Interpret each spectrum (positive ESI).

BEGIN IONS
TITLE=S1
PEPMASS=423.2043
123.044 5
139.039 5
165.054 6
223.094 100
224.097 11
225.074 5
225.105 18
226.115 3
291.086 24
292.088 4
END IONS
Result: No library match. No confident formula. Small ions: 139.039 C7H7O3+, 123.044 C7H7O2+. Elutes at 84 s.

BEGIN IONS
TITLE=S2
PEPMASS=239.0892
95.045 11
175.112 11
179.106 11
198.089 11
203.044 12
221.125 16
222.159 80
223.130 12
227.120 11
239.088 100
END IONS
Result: Tentative composition C10H16NaO5+. This scan alone may not settle the call. Some main peaks are unassigned, so the spectrum may be mixed. Elutes at 146 s.

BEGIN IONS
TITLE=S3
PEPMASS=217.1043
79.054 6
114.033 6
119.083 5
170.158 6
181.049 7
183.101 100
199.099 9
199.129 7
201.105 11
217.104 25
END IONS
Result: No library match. No confident formula. Small ions: 79.054 C6H7+. Elutes at 87 s.

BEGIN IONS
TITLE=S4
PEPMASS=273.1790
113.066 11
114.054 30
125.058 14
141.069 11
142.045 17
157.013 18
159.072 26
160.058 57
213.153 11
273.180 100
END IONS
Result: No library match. No confident formula. Small ions: 114.054 C5H8NO2+. Elutes at 136 s.

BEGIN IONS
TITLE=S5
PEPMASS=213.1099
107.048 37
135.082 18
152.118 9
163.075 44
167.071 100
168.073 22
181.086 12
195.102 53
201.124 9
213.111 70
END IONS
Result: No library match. No confident formula. Elutes at 117 s.

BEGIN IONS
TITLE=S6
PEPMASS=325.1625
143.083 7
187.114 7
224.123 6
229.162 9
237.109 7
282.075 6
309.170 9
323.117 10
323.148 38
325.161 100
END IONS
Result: Tentative composition C15H26NaO6+. The call may need more than this one scan. Elutes at 129 s.

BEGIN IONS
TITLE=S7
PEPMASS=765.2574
181.051 6
219.097 6
369.224 5 C18H34NaO6+
402.163 6 C20H27NaO7+•
587.170 5 C27H32NaO13+
601.189 5 C28H34NaO13+
602.205 4 C23H38O18+•
603.203 17 C28H36NaO13+
762.248 5
765.256 100 precursor
END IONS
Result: [M+Na]+ of C34H46O18; a weak lead is Eleutheroside E, COc1cc(C2OCC3C(c4cc(OC)c(OC5OC(CO)C(O)C(O)C5O)c(OC)c4)OCC23)cc(OC)c1OC1OC(CO)C(O)C(O)C1O or something close to it. (p = 0.58). Elutes at 153 s.
Ranked candidates for C34H46O18 [M+Na]+: Eleutheroside E, COc1cc(C2OCC3C(c4cc(OC)c(OC5OC(CO)C(O)C(O)C5O)c(OC)c4)OCC23)cc(OC)c1OC1OC(CO)C(O)C(O)C1O: 0.58 | other: 0.42

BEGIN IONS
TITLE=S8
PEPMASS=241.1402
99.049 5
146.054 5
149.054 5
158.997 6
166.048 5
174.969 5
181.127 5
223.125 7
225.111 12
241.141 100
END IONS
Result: Tentative composition C11H22NaO4+. This scan alone may not settle the call. Elutes at 122 s.

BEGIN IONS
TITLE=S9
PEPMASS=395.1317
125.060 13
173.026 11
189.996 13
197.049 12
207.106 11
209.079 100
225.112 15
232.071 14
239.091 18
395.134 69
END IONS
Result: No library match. No confident formula. Small ions: 125.060 C7H9O2+. Elutes at 106 s.

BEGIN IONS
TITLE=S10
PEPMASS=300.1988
89.060 18
133.086 29
137.057 20
177.101 6
178.063 5
185.031 5
232.019 6
281.177 6
283.173 100 C16H27O2S+ (loss of NH3)
284.175 26
END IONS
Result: Tentative composition C16H30NO2S+. This scan alone may not settle the call. (p = 0.78). Elutes at 102 s.

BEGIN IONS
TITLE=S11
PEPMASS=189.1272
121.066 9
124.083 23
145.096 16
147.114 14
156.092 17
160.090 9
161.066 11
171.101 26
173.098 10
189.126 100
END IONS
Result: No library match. No confident formula. Elutes at 126 s.

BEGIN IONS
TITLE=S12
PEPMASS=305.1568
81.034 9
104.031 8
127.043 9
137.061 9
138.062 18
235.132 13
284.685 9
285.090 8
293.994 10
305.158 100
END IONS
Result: Tentative composition C12H26NaO7+. Another ion of the same compound would help confirm this. Elutes at 77 s.

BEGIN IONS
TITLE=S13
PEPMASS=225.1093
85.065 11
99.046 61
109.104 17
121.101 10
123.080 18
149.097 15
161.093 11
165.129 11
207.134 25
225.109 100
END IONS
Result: Tentative composition C10H18NaO4+. This scan alone may not settle the call. Elutes at 145 s.

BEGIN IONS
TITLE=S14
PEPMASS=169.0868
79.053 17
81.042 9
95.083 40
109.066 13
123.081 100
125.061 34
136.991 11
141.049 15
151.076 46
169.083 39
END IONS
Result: Ion formula C9H13O3+; adduct and structure open. This scan alone may not settle the call. Elutes at 115 s.

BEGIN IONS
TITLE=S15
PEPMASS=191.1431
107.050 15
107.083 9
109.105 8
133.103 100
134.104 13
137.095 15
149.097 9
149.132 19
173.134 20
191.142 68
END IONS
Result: Ion formula C13H19O+; adduct and structure open. This scan alone may not settle the call. Elutes at 170 s.

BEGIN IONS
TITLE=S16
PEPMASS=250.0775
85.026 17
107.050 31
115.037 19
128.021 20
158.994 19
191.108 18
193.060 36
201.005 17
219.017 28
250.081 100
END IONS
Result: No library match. No confident formula. Elutes at 142 s.

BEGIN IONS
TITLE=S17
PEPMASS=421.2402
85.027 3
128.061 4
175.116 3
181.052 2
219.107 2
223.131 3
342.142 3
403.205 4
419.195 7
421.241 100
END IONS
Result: Tentative composition C18H38NaO9+. Another ion of the same compound would help confirm this. Elutes at 161 s.

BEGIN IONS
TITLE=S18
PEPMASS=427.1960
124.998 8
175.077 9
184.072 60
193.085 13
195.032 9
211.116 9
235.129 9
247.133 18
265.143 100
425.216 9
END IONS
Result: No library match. No confident formula. Precursor loses C6H10O5 to 265.143, C6H12O6 to 247.133. Elutes at 141 s.

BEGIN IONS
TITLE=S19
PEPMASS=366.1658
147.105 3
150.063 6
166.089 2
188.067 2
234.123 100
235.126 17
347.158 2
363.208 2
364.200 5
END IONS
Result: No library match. Tentative formulas, best first: C17H24N3O6+ (score 0.54, explains 50%). If right, neutral C17H23N3O6, [M+H]+. Precursor loses C5H8O4 to 234.123. Elutes at 147 s.

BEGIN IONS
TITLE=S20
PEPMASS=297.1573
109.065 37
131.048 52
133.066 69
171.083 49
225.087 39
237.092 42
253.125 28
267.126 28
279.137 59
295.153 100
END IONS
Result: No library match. No confident formula. Small ions: 109.065 C7H9O+. Elutes at 147 s.

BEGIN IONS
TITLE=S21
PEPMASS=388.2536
89.059 15 C4H9O2+ (*CCOCCO)
133.086 27 C6H13O3+ (*CCOCCOCCO)
134.089 3
177.112 17 C8H17O4+ (*CCOCCOCCOCCO)
207.138 3
221.138 3
283.178 2
371.227 100 C16H35O9+ (loss of NH3)
372.229 14
388.253 13 precursor
END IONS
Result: Likely Octaethylene glycol, OCCOCCOCCOCCOCCOCCOCCOCCO (C16H34O9, [M+NH4]+). Likely class: Organooxygen compounds. (p = 0.89). Elutes at 135 s.
Ranked candidates for C16H34O9 [M+NH4]+: Octaethylene glycol, OCCOCCOCCOCCOCCOCCOCCOCCO: 0.89 | other: 0.11

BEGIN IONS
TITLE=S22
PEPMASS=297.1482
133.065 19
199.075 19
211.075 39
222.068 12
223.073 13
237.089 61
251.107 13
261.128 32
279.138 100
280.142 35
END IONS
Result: Ion formula C19H21O3+; adduct and structure open. Elutes at 159 s.

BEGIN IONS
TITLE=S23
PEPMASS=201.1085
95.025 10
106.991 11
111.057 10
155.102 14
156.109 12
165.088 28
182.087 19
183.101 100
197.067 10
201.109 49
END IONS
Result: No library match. No confident formula. Precursor loses 2 H2O to 165.088, CH2O2 to 155.102. Elutes at 85 s.

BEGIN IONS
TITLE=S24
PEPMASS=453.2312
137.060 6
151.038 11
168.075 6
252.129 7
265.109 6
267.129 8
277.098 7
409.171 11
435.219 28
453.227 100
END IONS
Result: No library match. No confident formula. Precursor loses H2O to 435.219. Elutes at 136 s.

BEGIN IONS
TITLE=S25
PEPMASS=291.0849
123.043 45 C7H7O2+
139.039 100 C7H7O3+
140.044 6
147.043 5 C9H7O2+
161.059 7 C10H9O2+
165.055 14
166.056 7
207.065 8 C11H11O4+ (loss of C4H4O2)
289.124 4
291.084 39 precursor
END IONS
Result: Likely epicatechin, Oc1cc(O)c2c(c1)OC(c1ccc(O)c(O)c1)C(O)C2 (C15H14O6, [M+H]+). Likely class: Flavonoids. (p = 0.81). Elutes at 99 s.
Ranked candidates for C15H14O6 [M+H]+: epicatechin, Oc1cc(O)c2c(c1)OC(c1ccc(O)c(O)c1)C(O)C2: 0.81 | other: 0.19

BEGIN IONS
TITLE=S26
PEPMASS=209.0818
99.044 28 C5H7O2+
135.079 14
151.034 15
151.109 13
166.059 17
169.122 37
178.062 72 C10H10O3+•
179.034 32 C9H7O4+ (loss of C2H6)
194.056 58 C10H10O4+•
209.081 100 precursor
END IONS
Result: Ion C11H13O4+, likely [M+H]+ of C11H12O4; structure open. This scan alone may not settle the call. (p = 0.76). Elutes at 121 s.
Ranked candidates for C11H12O4 [M+H]+: 4,6,7-trimethoxy-1-benzofuran, COc1cc(OC)c2ccoc2c1OC: 0.19 | 4,5,7-trimethoxy-2-benzofuran, COc1cc(OC)c2cocc2c1OC: 0.04 | 4,5,6-trimethoxy-1-benzofuran, COc1cc2occc2c(OC)c1OC: 0.04 | other: 0.73

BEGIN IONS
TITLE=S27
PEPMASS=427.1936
135.082 8
175.076 10 C11H11O2+
187.111 9 C13H15O+
189.123 8
193.090 9
209.075 10
227.126 12 C10H20NaO4+
247.135 18
265.141 100 C13H22NaO4+
266.154 15
END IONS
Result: Tentative composition C19H32NaO9+. (p = 0.61). Elutes at 100 s.

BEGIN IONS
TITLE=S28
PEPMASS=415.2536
89.060 72 C4H9O2+ (*CCOCCO)
133.085 100 C6H13O3+ (*CCOCCOCCO)
134.088 7
177.111 64 C8H17O4+ (*CCOCCOCCOCCO)
216.126 6
221.137 20 C10H21O5+ (*CCOCCOCCOCCOCCO)
265.164 6 C12H25O6+ (*CCOCCOCCOCCOCCOCCO)
327.197 6
371.220 8
415.254 90 precursor
END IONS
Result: Likely Nonaethylene glycol, OCCOCCOCCOCCOCCOCCOCCOCCOCCO (C18H38O10, [M+H]+). Likely class: Organooxygen compounds. (p = 0.83). Elutes at 143 s.
Ranked candidates for C18H38O10 [M+H]+: Nonaethylene glycol, OCCOCCOCCOCCOCCOCCOCCOCCOCCO: 0.83 | other: 0.17

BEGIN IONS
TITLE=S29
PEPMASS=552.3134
86.097 14 C5H12N+
110.069 6
156.077 33
181.048 22 C7H7N3O3+•
256.166 7
269.161 12
283.151 7 C11H19N6O3+
307.152 18 C13H19N6O3+
323.148 13 C17H23O6+
552.313 100 precursor
END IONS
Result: Tentative composition C25H42N7O7+. (p = 0.59). Elutes at 156 s.

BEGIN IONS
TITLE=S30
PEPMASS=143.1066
83.084 21
85.060 3
91.052 3
97.068 5
97.101 62 C7H13+ (loss of CH2O2)
98.096 3
107.089 6
125.096 100 C8H13O+ (loss of H2O)
126.101 7
143.105 45 precursor
END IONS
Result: Ion C8H15O2+, likely [M+H]+ of C8H14O2; structure open. This scan alone may not settle the call. (p = 0.92). Elutes at 149 s.
Ranked candidates for C8H14O2 [M+H]+: gamma-Octanolactone, CCCCC1CCC(=O)O1: 0.09 | 3,6-Octanedione, CCC(=O)CCC(=O)CC: 0.04 | 6-methylheptane-2,5-dione, CC(=O)CCC(=O)C(C)C: 0.03 | 3-methylheptane-2,6-dione, CC(=O)CCC(C)C(C)=O: 0.03 | 2,5-Octanedione, CCCC(=O)CCC(C)=O: 0.03 | other: 0.78
